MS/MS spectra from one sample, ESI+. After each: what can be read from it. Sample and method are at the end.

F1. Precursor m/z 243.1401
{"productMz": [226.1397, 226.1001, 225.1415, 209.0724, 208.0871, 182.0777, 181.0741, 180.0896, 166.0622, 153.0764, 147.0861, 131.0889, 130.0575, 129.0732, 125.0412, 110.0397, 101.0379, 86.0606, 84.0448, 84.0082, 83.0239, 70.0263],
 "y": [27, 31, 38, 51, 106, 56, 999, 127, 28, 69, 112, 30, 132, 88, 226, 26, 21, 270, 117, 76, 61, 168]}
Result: No confident formula. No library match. Retention 0.4 min.

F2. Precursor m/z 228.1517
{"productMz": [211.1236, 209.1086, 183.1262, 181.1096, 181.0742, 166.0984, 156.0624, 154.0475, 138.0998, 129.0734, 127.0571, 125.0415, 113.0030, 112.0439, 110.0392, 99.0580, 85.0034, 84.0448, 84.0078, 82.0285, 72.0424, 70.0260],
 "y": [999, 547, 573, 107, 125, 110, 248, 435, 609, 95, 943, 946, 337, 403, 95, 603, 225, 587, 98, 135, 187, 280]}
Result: Precursor loses NH3 to 211.1236. No confident formula. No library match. Retention 0.4 min.

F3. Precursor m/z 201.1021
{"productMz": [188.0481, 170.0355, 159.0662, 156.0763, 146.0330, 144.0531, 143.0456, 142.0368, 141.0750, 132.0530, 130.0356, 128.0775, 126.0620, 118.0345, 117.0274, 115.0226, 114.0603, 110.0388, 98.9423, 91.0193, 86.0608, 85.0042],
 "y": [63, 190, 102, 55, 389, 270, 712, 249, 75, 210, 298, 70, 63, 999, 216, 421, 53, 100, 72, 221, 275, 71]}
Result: Precursor loses C3H9NO2 to 110.0388. Low-mass fragments fit 159.0662 C8H7N4+. No confident formula. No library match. Retention 1.0 min.

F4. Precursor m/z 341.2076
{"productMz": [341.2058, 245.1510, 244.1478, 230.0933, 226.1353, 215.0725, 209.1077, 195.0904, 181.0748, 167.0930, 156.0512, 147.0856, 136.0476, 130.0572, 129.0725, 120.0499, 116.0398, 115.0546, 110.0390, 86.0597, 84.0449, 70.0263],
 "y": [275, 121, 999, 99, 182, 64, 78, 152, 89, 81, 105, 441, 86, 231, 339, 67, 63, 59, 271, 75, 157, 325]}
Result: Low-mass fragments fit 167.0930 C7H11N4O+, 115.0546 C9H7+, 86.0597 C4H8NO+, 84.0449 C4H6NO+. Possible markers: 84.0449 (glutamate or glutamine fragment). No confident formula. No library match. Retention 0.5 min.

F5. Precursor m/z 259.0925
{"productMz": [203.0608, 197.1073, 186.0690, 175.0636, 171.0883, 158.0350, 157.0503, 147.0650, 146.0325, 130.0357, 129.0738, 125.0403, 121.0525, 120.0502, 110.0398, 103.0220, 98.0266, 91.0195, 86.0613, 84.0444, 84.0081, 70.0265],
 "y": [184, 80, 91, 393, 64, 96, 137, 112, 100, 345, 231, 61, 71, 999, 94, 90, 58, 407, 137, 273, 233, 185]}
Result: Low-mass fragments fit 84.0444 C4H6NO+, 84.0081 C3H2NO2+. Possible markers: 84.0444 (glutamate or glutamine fragment). No confident formula. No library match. Retention 1.2 min.

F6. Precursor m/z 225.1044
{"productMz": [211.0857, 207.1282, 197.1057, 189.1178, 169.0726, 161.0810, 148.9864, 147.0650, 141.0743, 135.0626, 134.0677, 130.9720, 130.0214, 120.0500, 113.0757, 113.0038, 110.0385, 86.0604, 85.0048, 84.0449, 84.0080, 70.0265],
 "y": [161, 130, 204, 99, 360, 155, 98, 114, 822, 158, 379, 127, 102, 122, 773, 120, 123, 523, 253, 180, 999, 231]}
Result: Low-mass fragments fit 86.0604 C4H8NO+, 84.0449 C4H6NO+. Possible markers: 84.0449 (glutamate or glutamine fragment). No confident formula. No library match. Retention 1.1 min.

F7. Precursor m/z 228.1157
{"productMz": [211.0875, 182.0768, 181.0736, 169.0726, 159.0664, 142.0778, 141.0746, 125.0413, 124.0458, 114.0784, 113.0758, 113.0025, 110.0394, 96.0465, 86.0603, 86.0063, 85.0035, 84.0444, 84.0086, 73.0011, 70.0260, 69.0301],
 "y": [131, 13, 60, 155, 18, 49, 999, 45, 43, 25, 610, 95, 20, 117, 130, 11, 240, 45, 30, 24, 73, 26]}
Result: Precursor loses NH3 to 211.0875. Low-mass fragments fit 86.0603 C4H8NO+. No confident formula. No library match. Retention 0.6 min.

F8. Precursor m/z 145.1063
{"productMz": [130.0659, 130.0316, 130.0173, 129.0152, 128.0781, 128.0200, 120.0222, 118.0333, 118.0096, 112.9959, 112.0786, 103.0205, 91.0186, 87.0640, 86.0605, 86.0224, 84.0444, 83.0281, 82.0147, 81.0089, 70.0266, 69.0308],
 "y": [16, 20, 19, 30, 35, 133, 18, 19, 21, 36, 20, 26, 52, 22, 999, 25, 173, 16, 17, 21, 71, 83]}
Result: No confident formula. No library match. Retention 0.3 min.

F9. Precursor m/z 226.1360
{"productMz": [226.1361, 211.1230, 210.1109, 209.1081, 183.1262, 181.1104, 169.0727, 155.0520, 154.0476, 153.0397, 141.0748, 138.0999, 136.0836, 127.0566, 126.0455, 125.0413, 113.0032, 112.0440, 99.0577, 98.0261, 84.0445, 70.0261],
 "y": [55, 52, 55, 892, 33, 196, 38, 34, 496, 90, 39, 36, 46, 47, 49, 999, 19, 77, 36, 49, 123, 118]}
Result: Likely formula C14H15N3 ([M+H]+, ion C14H16N3+). Much of the strong signal is not assigned to this ion. Retention 0.3 min.

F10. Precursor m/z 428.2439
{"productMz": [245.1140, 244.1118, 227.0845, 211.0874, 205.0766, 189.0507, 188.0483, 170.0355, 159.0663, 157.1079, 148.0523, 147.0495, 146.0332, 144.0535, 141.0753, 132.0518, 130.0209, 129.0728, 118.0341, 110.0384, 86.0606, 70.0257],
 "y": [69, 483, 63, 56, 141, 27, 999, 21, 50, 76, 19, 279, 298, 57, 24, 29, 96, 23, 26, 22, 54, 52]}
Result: Low-mass fragments fit 159.0663 C8H7N4+, 157.1079 C6H13N4O+, 86.0606 C4H8NO+. No confident formula. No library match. Retention 0.9 min.

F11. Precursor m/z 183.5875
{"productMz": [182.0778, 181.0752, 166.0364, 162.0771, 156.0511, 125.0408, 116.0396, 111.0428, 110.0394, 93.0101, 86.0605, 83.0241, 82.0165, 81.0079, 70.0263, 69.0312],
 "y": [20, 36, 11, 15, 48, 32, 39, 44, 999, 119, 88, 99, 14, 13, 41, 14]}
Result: No confident formula. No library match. Retention 0.5 min.

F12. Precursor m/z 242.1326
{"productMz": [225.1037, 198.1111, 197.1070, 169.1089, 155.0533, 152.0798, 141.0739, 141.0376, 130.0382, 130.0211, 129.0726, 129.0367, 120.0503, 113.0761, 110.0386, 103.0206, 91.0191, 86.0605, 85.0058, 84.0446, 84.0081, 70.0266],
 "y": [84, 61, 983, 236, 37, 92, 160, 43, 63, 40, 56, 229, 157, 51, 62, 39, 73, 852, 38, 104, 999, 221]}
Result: Low-mass fragments fit 86.0605 C4H8NO+, 84.0446 C4H6NO+. No confident formula. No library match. Retention 1.1 min.

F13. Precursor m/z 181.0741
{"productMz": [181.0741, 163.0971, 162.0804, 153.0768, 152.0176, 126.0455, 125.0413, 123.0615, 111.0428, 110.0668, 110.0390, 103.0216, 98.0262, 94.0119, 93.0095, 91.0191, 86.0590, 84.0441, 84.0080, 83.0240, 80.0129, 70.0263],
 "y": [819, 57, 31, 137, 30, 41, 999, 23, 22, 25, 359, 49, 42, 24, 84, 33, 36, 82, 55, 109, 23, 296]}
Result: No confident formula. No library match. Retention 0.6 min.

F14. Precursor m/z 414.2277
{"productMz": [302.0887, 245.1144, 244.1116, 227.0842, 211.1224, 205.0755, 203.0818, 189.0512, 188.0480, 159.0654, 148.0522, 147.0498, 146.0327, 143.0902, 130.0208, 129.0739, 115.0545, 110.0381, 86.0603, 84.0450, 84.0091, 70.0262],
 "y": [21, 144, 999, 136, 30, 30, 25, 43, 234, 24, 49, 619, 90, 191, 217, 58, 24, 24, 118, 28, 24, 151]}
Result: Reads as magnesium adduct ion (MgC18H36N3O4S+). Retention 0.9 min.

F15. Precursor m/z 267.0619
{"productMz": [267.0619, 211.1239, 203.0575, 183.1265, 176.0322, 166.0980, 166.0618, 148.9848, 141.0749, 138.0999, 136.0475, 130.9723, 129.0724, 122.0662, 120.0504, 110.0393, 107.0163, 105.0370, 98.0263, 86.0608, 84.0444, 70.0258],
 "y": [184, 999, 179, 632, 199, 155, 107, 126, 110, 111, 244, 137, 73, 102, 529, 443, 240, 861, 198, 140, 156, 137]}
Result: Low-mass fragments fit 84.0444 C4H6NO+. Possible markers: 84.0444 (glutamate or glutamine fragment). No confident formula. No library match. Retention 0.6 min.

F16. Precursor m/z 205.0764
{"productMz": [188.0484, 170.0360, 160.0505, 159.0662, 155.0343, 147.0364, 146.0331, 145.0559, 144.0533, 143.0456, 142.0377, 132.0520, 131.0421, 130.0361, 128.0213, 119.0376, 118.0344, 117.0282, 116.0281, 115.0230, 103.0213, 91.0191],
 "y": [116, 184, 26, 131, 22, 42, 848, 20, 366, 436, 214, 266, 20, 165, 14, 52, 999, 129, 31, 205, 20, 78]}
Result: Precursor loses NH3 to 188.0484. No confident formula. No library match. Retention 0.8 min.

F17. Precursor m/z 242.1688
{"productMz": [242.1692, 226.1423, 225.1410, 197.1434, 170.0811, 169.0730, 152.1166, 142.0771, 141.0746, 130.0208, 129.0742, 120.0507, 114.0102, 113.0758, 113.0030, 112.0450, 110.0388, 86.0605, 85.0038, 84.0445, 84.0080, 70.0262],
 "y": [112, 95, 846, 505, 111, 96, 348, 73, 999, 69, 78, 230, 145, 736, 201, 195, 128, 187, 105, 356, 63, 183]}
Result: Precursor loses NH3 to 225.1410. No confident formula. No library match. Retention 0.9 min.

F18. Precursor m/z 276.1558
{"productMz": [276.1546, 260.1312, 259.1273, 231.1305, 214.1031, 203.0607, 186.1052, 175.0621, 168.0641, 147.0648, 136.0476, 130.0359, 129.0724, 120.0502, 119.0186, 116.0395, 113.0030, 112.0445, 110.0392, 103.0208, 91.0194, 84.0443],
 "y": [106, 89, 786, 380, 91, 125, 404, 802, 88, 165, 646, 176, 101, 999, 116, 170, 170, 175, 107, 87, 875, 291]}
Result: Low-mass fragments fit 84.0443 C4H6NO+. Possible markers: 84.0443 (glutamate or glutamine fragment). No confident formula. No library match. Retention 0.7 min.

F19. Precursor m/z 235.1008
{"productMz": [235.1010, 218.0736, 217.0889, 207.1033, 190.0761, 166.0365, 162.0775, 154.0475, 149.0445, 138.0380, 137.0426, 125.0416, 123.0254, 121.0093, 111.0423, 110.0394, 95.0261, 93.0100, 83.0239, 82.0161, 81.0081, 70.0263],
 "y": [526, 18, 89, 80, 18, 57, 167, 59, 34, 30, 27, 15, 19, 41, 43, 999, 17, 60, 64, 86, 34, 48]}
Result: No confident formula. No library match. Retention 0.3 min.

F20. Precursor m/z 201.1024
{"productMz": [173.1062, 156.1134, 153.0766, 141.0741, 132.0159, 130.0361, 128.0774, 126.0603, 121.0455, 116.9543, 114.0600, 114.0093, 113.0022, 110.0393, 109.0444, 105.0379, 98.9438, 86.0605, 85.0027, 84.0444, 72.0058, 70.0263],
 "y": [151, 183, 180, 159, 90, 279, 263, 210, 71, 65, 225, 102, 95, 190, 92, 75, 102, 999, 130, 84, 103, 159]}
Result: Precursor loses CO to 173.1062, C3H9NO2 to 110.0393. No confident formula. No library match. Retention 0.6 min.

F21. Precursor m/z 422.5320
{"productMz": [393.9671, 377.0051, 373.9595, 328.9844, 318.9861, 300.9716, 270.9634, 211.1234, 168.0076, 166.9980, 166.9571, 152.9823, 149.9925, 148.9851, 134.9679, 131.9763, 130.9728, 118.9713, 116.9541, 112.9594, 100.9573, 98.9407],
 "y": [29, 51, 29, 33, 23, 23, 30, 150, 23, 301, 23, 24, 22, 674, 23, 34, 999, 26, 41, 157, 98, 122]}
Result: Likely inorganic or metal-containing ion. Retention 0.1 min.

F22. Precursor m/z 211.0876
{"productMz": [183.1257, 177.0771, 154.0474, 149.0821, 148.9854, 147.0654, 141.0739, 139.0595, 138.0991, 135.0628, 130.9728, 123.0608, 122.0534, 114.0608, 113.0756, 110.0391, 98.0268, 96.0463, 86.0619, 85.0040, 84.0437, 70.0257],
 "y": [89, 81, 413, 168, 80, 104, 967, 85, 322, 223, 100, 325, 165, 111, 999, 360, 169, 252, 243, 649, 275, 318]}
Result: Low-mass fragments fit 149.0821 C7H9N4+. No confident formula. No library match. Retention 0.7 min.

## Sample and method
Study organism: Skin microbe isolates
Mass spectrometer: impact HD
Extract: SPE HLB, 100% MeOH elution
Material: culture extract of skin isolate
Setting: human skin isolate
Medium: TSB
Title: Human Skin Microbiome Isolates
Keywords: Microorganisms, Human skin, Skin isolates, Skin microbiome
